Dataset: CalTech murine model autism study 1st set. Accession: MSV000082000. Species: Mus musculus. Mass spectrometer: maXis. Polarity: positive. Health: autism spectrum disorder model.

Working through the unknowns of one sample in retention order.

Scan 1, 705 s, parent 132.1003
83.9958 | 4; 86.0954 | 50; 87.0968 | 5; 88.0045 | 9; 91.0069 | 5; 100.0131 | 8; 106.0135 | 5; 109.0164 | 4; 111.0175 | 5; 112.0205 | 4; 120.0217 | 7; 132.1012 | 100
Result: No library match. No confident formula. Losses from the precursor: CH2O2 to 86.0954.

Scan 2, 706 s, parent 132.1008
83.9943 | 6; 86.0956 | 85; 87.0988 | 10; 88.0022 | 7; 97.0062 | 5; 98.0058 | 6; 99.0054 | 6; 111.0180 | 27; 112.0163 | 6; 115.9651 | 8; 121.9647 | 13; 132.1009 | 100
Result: Ion C6H14NO2+, likely [M+H]+ of C6H13NO2; structure open. A better scan would help confirm this.
Peak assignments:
- 132.1009 = C6H14NO2+ precursor
- 86.0956 = C5H12N+
Possible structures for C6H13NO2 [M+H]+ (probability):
- 0.45 Leucine, CC(C)CC(N)C(=O)O
- 0.06 Isoleucine, CCC(C)C(N)C(=O)O
- 0.49 other

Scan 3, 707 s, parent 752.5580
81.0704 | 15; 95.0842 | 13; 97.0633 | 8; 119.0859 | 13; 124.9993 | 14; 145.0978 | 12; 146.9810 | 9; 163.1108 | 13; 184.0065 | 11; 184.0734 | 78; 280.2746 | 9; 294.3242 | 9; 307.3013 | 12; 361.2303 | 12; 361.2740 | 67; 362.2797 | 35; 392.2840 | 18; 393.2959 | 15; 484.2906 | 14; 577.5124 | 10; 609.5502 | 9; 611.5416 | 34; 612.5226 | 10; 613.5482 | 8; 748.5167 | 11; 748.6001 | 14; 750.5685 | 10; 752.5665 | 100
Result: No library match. No confident formula.

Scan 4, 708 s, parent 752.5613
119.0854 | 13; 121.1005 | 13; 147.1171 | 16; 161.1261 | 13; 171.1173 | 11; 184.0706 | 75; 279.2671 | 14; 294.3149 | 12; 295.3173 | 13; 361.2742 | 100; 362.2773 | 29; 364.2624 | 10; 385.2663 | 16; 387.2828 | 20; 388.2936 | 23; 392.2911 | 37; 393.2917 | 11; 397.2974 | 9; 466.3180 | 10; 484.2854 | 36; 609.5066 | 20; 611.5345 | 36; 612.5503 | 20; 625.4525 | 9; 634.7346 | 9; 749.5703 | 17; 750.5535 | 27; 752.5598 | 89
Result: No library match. No confident formula.

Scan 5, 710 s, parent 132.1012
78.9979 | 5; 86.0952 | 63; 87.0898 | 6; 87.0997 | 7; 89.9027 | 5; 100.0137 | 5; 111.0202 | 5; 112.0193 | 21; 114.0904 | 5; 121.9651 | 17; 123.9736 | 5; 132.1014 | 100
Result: [M+H]+ of C6H13NO2; a weak lead is Leucine, CC(C)CC(N)C(=O)O or something close to it. A better scan would help confirm this.
Peak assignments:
- 132.1014 = C6H14NO2+ precursor
- 114.0904 = C6H12NO+
- 86.0952 = C5H12N+
Possible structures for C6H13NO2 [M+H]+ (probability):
- 0.58 Leucine, CC(C)CC(N)C(=O)O
- 0.08 Isoleucine, CCC(C)C(N)C(=O)O
- 0.34 other

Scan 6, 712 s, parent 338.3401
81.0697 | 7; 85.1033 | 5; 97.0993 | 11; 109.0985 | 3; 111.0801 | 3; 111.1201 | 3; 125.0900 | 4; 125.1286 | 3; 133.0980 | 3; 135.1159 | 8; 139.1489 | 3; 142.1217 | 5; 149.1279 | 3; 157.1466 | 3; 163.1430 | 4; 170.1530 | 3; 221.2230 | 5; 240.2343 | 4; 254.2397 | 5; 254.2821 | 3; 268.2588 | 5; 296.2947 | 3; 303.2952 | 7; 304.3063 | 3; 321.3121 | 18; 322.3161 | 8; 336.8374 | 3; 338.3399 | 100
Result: Likely the lipid FA 22:1 amide (C22H43NO, [M+H]+).

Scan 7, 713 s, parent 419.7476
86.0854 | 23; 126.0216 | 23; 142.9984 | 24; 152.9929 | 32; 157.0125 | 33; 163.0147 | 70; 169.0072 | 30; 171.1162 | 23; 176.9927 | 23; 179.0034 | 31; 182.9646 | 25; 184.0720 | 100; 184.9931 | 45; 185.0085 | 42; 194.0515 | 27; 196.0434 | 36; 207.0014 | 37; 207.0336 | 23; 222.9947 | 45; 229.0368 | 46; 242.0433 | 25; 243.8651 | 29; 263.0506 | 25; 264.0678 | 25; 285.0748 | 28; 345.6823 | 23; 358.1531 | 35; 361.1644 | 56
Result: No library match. No confident formula.

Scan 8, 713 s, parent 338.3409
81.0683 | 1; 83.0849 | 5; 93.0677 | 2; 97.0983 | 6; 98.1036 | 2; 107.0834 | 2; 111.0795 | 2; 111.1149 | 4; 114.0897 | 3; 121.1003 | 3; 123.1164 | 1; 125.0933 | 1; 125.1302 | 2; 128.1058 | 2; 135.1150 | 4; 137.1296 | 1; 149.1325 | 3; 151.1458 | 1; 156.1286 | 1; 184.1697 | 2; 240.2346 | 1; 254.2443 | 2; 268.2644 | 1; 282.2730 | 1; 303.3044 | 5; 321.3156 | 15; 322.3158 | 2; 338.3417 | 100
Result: Ion formula C22H44NO+; adduct and structure open. A better scan would help confirm this.

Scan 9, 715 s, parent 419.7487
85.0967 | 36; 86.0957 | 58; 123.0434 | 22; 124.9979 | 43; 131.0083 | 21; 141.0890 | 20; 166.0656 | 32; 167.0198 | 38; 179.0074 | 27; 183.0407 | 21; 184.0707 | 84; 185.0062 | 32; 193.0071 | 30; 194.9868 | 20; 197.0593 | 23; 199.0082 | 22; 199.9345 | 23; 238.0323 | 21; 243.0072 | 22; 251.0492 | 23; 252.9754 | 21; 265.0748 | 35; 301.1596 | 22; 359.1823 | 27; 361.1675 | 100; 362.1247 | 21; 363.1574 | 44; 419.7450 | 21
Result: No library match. No confident formula.

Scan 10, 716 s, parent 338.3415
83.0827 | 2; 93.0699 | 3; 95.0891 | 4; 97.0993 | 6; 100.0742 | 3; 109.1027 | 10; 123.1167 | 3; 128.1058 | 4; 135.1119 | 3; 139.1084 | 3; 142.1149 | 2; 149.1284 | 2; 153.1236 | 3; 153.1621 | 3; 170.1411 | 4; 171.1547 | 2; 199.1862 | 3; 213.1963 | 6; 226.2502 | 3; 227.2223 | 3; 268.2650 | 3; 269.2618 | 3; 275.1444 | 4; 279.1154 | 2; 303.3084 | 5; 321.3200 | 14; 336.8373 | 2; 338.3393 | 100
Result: Tentative composition C22H44NO+.

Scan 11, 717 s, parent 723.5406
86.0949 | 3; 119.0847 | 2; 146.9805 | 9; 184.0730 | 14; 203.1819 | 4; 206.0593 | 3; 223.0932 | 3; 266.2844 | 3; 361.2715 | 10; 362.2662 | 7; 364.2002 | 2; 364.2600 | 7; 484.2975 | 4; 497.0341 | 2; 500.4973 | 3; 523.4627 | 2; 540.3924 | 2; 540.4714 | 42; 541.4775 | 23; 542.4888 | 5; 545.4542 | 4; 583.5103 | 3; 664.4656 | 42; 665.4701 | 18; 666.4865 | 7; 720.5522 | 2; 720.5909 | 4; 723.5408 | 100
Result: Tentative composition C41H76N2O6P+. A better scan would help confirm this.

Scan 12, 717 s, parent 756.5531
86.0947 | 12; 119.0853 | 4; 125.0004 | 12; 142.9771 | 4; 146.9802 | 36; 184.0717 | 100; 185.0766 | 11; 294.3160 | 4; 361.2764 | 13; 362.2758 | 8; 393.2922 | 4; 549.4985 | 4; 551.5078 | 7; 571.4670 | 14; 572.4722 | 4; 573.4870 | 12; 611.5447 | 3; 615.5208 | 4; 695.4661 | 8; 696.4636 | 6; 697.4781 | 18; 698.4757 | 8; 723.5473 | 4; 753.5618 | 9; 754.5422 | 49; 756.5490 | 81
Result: Ion C42H79NO8P+, likely [M+H]+ of C42H78NO8P; structure open. Likely class: Glycerophospholipids. A better scan would help confirm this.
Peak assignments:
- 756.5490 = C42H79NO8P+ precursor
- 697.4781 = C39H70O8P+
- 571.4670 = C37H63O4+
- 184.0717 = C5H15NO4P+

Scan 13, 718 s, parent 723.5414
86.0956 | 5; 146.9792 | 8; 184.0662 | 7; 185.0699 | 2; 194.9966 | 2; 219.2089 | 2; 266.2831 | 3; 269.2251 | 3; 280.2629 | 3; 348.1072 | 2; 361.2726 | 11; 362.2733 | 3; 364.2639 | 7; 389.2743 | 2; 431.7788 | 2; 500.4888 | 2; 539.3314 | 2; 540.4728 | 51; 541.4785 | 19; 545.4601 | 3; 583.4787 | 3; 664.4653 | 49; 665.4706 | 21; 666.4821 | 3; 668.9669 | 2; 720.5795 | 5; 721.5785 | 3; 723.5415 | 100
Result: Tentatively the lipid SM 36:5;O2 (C41H75N2O6P, [M+H]+). A better scan would help confirm this.
Peak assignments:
- 723.5415 = C41H76N2O6P+ precursor
- 666.4821 = C38H69NO6P+
- 664.4653 = C38H67NO6P+
- 540.4728 = C36H62NO2+
- 361.2726 = C23H37O3+
- 280.2629 = C18H34NO+
- 269.2251 = C20H29+
- 266.2831 = C18H36N+
- 219.2089 = C16H27+
- 86.0956 = C5H12N+

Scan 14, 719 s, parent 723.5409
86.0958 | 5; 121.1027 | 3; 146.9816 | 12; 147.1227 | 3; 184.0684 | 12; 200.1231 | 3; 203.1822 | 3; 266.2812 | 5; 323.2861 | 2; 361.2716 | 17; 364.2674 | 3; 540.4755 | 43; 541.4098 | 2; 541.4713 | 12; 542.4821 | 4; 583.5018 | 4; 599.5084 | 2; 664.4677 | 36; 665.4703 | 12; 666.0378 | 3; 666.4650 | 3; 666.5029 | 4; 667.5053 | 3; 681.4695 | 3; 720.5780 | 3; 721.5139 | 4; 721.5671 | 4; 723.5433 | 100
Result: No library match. No confident formula. Losses from the precursor: C3H9N to 664.4677.

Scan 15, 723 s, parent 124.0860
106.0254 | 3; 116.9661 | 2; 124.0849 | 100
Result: Ion formula C6H10N3+; adduct and structure open. A better scan would help confirm this.

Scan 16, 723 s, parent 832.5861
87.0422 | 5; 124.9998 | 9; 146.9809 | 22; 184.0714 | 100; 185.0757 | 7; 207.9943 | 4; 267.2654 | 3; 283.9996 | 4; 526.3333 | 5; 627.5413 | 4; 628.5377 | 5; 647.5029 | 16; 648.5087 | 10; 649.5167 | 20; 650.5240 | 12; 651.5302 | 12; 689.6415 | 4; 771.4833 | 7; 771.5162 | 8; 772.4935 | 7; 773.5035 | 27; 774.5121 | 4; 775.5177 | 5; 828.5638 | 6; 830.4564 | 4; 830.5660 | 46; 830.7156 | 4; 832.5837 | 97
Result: Ion C48H83NO8P+, likely [M+H]+ of C48H82NO8P; structure open.
Peak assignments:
- 832.5837 = C48H83NO8P+ precursor
- 649.5167 = C43H69O4+
- 628.5377 = C37H75NO4P+
- 184.0714 = C5H15NO4P+
- 124.9998 = C2H6O4P+

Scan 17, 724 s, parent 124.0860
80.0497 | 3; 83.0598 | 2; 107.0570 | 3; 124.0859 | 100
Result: Tentative composition C6H10N3+. A better scan would help confirm this.
Peak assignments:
- 124.0859 = C6H10N3+ precursor
- 83.0598 = C4H7N2+
- 80.0497 = C5H6N+

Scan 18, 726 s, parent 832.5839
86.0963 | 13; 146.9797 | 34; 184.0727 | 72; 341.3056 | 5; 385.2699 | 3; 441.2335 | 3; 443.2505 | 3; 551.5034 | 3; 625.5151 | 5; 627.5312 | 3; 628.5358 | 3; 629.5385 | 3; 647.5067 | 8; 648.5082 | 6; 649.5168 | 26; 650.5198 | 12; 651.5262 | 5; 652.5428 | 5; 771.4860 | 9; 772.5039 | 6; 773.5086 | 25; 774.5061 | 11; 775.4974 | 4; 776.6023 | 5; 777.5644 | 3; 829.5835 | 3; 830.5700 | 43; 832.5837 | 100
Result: Ion C48H83NO8P+, likely [M+H]+ of C48H82NO8P; structure open. A better scan would help confirm this.
Peak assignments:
- 832.5837 = C48H83NO8P+ precursor
- 774.5061 = C44H73NO8P+
- 773.5086 = C45H74O8P+
- 652.5428 = C46H70NO+
- 649.5168 = C43H69O4+
- 627.5312 = C41H71O4+
- 184.0727 = C5H15NO4P+
- 86.0963 = C5H12N+

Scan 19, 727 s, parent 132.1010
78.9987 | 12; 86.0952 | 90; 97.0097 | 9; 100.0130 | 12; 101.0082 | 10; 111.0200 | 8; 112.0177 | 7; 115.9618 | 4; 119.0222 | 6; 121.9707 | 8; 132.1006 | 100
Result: Ion C6H14NO2+, likely [M+H]+ of C6H13NO2; structure open. Likely class: Carboxylic acids and derivatives.
Peak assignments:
- 132.1006 = C6H14NO2+ precursor
- 86.0952 = C5H12N+
Possible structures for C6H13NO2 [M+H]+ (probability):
- 0.33 Leucine, CC(C)CC(N)C(=O)O
- 0.67 other
